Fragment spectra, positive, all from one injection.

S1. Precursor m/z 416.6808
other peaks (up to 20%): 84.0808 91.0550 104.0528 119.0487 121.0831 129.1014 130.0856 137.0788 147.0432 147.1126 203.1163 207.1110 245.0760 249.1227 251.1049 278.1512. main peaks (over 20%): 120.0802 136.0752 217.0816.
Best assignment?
By mass alone: 147.1126 C6H15N2O2+, 136.0752 C8H10NO+, 130.0856 C6H12NO2+, 84.0808 C5H10N+. Often a marker: 136.0752 (tyrosine immonium); isomers are possible. RT 172 s.

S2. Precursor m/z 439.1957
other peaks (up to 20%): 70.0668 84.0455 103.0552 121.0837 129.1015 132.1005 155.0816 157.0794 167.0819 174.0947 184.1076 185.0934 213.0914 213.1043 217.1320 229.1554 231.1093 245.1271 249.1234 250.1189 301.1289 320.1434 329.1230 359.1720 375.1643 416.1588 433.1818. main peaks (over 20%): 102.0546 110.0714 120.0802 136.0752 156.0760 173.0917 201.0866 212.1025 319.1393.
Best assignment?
By mass alone: 173.0917 C7H13N2O3+, 156.0760 C6H10N3O2+, 155.0816 C7H11N2O2+, 136.0752 C8H10NO+, 102.0546 C4H8NO2+. Often a marker: 136.0752 (tyrosine immonium); isomers are possible. RT 172 s.

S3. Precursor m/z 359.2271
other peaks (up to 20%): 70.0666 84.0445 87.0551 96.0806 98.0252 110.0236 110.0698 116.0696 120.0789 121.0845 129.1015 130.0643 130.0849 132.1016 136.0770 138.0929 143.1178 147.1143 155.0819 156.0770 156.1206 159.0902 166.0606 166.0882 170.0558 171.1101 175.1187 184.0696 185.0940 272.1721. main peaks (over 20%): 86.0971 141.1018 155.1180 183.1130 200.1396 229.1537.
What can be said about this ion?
[M+H]+ of C16H30N4O5; a weak lead is Asn-Ile-Leu, CCC(C)C(NC(=O)C(N)CC(N)=O)C(=O)NC(CC(C)C)C(=O)O or something close to it. Likely class: Polypeptides. (p = 0.52). RT 174 s.
Annotated peaks: m/z 84.0445 C4H6NO+ | m/z 86.0971 C5H12N+ | m/z 87.0551 C3H7N2O+ | m/z 96.0806 C6H10N+ | m/z 110.0236 C5H4NO2+ | m/z 116.0696 C5H10NO2+ | m/z 129.1015 C6H13N2O+ | m/z 130.0643 C9H8N+ | m/z 132.1016 C6H14NO2+ | m/z 141.1018 C7H13N2O+ | m/z 143.1178 C7H15N2O+ | m/z 155.0819 C7H11N2O2+ | m/z 155.1180 C8H15N2O+ | m/z 156.0770 C6H10N3O2+ | m/z 166.0606 C7H8N3O2+ | m/z 170.0558 C6H8N3O3+ | m/z 175.1187 C6H15N4O2+ | m/z 183.1130 C9H15N2O2+ | m/z 200.1396 C9H18N3O2+ | m/z 229.1537 C11H21N2O3+

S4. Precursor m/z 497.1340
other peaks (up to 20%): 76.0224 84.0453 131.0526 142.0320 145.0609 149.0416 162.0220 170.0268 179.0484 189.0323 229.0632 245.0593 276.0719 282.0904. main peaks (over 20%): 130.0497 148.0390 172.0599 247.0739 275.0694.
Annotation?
Likely formula C20H24N4O9S ([M+H]+, ion C20H25N4O9S+). (p = 0.81). RT 178 s.
Structure candidates for C20H24N4O9S [M+H]+, most likely first: CC(=O)NC(CCC(=O)NC(CSC(=O)c1ccccc1NC=O)C(=O)NCC(=O)O)C(=O)O (in silico): 0.10 | something else: 0.90
Annotated peaks: m/z 130.0497 C5H8NO3+ | m/z 142.0320 C6H8NOS+ | m/z 145.0609 C5H9N2O3+ | m/z 148.0390 C8H6NO2+ | m/z 162.0220 C5H8NO3S+ | m/z 170.0268 C7H8NO2S+ | m/z 172.0599 C7H10NO4+ | m/z 229.0632 C9H13N2O3S+ | m/z 282.0904 C12H16N3O3S+

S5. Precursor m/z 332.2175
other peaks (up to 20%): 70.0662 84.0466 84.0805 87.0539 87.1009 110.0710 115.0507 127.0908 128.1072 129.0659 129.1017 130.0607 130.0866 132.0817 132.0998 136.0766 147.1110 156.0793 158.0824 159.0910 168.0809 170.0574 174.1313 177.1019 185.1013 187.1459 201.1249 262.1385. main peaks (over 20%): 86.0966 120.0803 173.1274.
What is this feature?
Best ion formula, uncertain: C15H30N3O5+. This scan alone may not settle the call. (p = 0.90). RT 183 s.
Structure candidates for C15H29N3O5 [M+H]+, most likely first: Ser-Leu-Leu, CC(C)CC(NC(=O)C(CC(C)C)NC(=O)C(N)CO)C(=O)O: 0.27 | Ser-Ile-Ile, CCC(C)C(NC(=O)C(NC(=O)C(N)CO)C(C)CC)C(=O)O: 0.11 | Ser-Ile-Leu, CCC(C)C(NC(=O)C(N)CO)C(=O)NC(CC(C)C)C(=O)O: 0.09 | Ser-Leu-Ile, CCC(C)C(NC(=O)C(CC(C)C)NC(=O)C(N)CO)C(=O)O: 0.04 | Leu-Ser-Ile, CCC(C)C(NC(=O)C(CO)NC(=O)C(N)CC(C)C)C(=O)O: 0.03 | something else: 0.46
Annotated peaks: m/z 84.0805 C5H10N+ | m/z 86.0966 C5H12N+ | m/z 110.0710 C5H8N3+ | m/z 115.0507 C4H7N2O2+ | m/z 128.1072 C7H14NO+ | m/z 129.0659 C5H9N2O2+ | m/z 129.1017 C6H13N2O+ | m/z 130.0607 C4H8N3O2+ | m/z 130.0866 C6H12NO2+ | m/z 159.0910 C10H11N2+ | m/z 168.0809 C12H10N+ | m/z 173.1274 C8H17N2O2+ | m/z 177.1019 C10H13N2O+ | m/z 262.1385 C10H20N3O5+ loss of C5H10

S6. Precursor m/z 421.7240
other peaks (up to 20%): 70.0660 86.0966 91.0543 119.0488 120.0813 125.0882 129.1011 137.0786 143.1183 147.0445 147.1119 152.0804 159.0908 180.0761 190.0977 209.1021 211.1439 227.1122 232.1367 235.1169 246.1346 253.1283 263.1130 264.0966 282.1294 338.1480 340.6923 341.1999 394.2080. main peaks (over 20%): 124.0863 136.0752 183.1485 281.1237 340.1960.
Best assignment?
By mass alone: 136.0752 C8H10NO+, 124.0863 C6H10N3+, 91.0543 C7H7+, 86.0966 C5H12N+. Often a marker: 136.0752 (tyrosine immonium); isomers are possible. RT 184 s.

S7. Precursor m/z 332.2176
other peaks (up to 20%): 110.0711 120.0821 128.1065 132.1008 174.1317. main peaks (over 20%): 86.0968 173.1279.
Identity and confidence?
[M+H]+ of C15H29N3O5; a weak lead is Ser-Ile-Leu, CCC(C)C(NC(=O)C(N)CO)C(=O)NC(CC(C)C)C(=O)O or something close to it. (p = 0.51). RT 186 s.
Structure candidates for C15H29N3O5 [M+H]+, most likely first: Ser-Ile-Ile, CCC(C)C(NC(=O)C(NC(=O)C(N)CO)C(C)CC)C(=O)O: 0.16 | Ser-Ile-Leu, CCC(C)C(NC(=O)C(N)CO)C(=O)NC(CC(C)C)C(=O)O: 0.10 | Ser-Leu-Leu, CC(C)CC(NC(=O)C(CC(C)C)NC(=O)C(N)CO)C(=O)O: 0.04 | Ser-Leu-Ile, CCC(C)C(NC(=O)C(CC(C)C)NC(=O)C(N)CO)C(=O)O: 0.04 | something else: 0.66
Annotated peaks: m/z 86.0968 C5H12N+ | m/z 110.0711 C5H8N3+ | m/z 128.1065 C7H14NO+ | m/z 132.1008 C6H14NO2+ | m/z 173.1279 C8H17N2O2+

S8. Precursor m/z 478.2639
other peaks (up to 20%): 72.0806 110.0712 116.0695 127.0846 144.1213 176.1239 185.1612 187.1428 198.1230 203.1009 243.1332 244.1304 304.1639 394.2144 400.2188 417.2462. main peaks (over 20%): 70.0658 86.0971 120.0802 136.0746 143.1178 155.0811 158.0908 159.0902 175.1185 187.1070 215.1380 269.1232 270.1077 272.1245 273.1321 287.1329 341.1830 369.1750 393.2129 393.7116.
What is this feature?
Likely formula C21H37N5O6 ([M+Na]+, ion C21H37N5NaO6+). This ion alone may not settle the call. (p = 0.88). RT 187 s.
Annotated peaks: m/z 70.0658 C4H8N+ | m/z 72.0806 C4H10N+ | m/z 86.0971 C5H12N+ | m/z 110.0712 C5H8N3+ | m/z 116.0695 C5H10NO2+ | m/z 127.0846 C4H12N2NaO+ | m/z 136.0746 C8H10NO+ | m/z 143.1178 C7H15N2O+ | m/z 155.0811 C7H11N2O2+ | m/z 175.1185 C6H15N4O2+ | m/z 187.1070 C8H15N2O3+ | m/z 187.1428 C9H19N2O2+ | m/z 198.1230 C9H16N3O2+ | m/z 215.1380 C10H19N2O3+ | m/z 243.1332 C11H19N2O4+ | m/z 244.1304 C13H19NNaO2+ | m/z 269.1232 C11H17N4O4+ | m/z 270.1077 C11H16N3O5+ | m/z 341.1830 C18H26N2NaO3+ | m/z 393.2129 C19H29N4O5+ loss of C2H8NNaO | m/z 417.2462 C20H34N4NaO4+ loss of CH3NO2

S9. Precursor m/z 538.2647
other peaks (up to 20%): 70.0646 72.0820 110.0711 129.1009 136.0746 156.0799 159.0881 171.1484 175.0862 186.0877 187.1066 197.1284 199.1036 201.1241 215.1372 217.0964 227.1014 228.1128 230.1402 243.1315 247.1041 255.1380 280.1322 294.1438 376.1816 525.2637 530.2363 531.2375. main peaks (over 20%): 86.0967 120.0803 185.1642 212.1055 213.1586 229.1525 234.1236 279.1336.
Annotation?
By mass alone: 156.0799 C11H10N+, 110.0711 C5H8N3+, 86.0967 C5H12N+, 70.0646 C4H8N+. Often a marker: 110.0711 (histidine immonium), 86.0967 (leucine or isoleucine immonium); isomers are possible. RT 192 s.

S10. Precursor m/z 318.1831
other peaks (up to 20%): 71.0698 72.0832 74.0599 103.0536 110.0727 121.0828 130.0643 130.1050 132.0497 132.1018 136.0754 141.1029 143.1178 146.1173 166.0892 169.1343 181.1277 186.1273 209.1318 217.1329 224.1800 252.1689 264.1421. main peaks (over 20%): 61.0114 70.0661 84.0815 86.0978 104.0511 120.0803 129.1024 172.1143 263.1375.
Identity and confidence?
By mass alone: 146.1173 C7H16NO2+, 143.1178 C7H15N2O+, 136.0754 C8H10NO+, 132.1018 C6H14NO2+, 130.0643 C9H8N+, 129.1024 C6H13N2O+, 103.0536 C8H7+, 74.0599 C3H8NO+. RT 196 s.

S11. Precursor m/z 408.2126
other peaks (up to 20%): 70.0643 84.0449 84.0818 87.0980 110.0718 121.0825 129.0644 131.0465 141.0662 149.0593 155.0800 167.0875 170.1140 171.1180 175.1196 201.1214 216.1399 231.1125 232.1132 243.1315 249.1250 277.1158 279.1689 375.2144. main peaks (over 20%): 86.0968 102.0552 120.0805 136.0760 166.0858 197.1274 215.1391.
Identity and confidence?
[M+H]+ of C20H29N3O6; a weak lead is Glu-Ile-Phe, CCC(C)C(NC(=O)C(N)CCC(=O)O)C(=O)NC(Cc1ccccc1)C(=O)O or something close to it. (p = 0.53). RT 199 s.
Structure candidates for C20H29N3O6 [M+H]+, most likely first: Glu-Leu-Phe, CC(C)CC(NC(=O)C(N)CCC(=O)O)C(=O)NC(Cc1ccccc1)C(=O)O: 0.30 | Glu-Ile-Phe, CCC(C)C(NC(=O)C(N)CCC(=O)O)C(=O)NC(Cc1ccccc1)C(=O)O: 0.28 | something else: 0.42
Annotated peaks: m/z 70.0643 C4H8N+ | m/z 84.0449 C4H6NO+ | m/z 86.0968 C5H12N+ | m/z 102.0552 C4H8NO2+ | m/z 110.0718 C5H8N3+ | m/z 136.0760 C8H10NO+ | m/z 141.0662 C6H9N2O2+ | m/z 149.0593 C9H9O2+ | m/z 166.0858 C9H12NO2+ | m/z 197.1274 C10H17N2O2+ | m/z 215.1391 C10H19N2O3+ | m/z 231.1125 C13H15N2O2+ | m/z 279.1689 C15H23N2O3+

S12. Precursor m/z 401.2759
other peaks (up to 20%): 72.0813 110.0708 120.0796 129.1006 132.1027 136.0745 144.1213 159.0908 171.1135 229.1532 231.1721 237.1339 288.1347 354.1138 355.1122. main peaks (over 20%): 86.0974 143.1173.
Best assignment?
Likely formula C19H36N4O5 ([M+H]+, ion C19H37N4O5+). This scan alone may not settle the call. (p = 0.92). RT 205 s.
Annotated peaks: m/z 72.0813 C4H10N+ | m/z 110.0708 C5H8N3+ | m/z 136.0745 C8H10NO+ | m/z 143.1173 C7H15N2O+ | m/z 159.0908 C10H11N2+ | m/z 229.1532 C11H21N2O3+

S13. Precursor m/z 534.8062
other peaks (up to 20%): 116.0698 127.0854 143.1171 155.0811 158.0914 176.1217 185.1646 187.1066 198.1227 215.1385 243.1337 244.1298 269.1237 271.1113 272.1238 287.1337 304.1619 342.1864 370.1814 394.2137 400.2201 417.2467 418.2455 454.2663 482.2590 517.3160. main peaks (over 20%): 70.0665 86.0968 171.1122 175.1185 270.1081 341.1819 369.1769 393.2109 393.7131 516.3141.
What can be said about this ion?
By mass alone: 171.1122 C8H15N2O2+, 155.0811 C7H11N2O2+, 116.0698 C5H10NO2+, 86.0968 C5H12N+. Often a marker: 86.0968 (leucine or isoleucine immonium); isomers are possible. RT 208 s.

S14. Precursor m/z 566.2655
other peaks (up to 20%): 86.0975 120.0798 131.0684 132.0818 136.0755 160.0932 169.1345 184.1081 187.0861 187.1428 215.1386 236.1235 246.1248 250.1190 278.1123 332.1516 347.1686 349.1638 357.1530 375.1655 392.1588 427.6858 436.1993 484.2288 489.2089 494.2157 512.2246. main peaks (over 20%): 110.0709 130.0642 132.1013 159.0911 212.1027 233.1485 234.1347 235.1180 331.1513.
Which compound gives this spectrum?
By mass alone: 159.0911 C10H11N2+, 136.0755 C8H10NO+, 132.1013 C6H14NO2+, 130.0642 C9H8N+, 110.0709 C5H8N3+. Often a marker: 159.0911 (tryptophan immonium), 130.0642 (indole methylene), 110.0709 (histidine immonium); isomers are possible. RT 210 s.

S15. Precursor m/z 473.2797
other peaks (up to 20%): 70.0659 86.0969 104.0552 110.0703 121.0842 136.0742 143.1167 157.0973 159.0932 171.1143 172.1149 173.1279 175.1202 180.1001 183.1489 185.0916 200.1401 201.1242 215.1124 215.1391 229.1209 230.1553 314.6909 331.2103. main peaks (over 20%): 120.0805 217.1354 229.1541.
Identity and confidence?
Likely formula C22H40N4O5S ([M+H]+, ion C22H41N4O5S+). (p = 0.85). RT 213 s.
Annotated peaks: m/z 70.0659 C4H8N+ | m/z 86.0969 C5H12N+ | m/z 110.0703 C5H8N3+ | m/z 136.0742 C6H8N4+• | m/z 143.1167 C7H15N2O+ | m/z 157.0973 C7H13N2O2+ | m/z 172.1149 C9H18NS+ | m/z 173.1279 C8H17N2O2+ | m/z 183.1489 C10H19N2O+ | m/z 185.0916 C8H13N2O3+ | m/z 215.1124 C8H15N4O3+ | m/z 215.1391 C10H19N2O3+ | m/z 217.1354 C10H21N2OS+ | m/z 229.1209 C15H17O2+ | m/z 229.1541 C11H21N2O3+

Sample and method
Species: Mus musculus
Acquired on: impact
Method: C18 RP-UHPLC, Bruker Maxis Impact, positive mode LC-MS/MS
Tags: GNPS, Metabolomics, mus musculus
Accession: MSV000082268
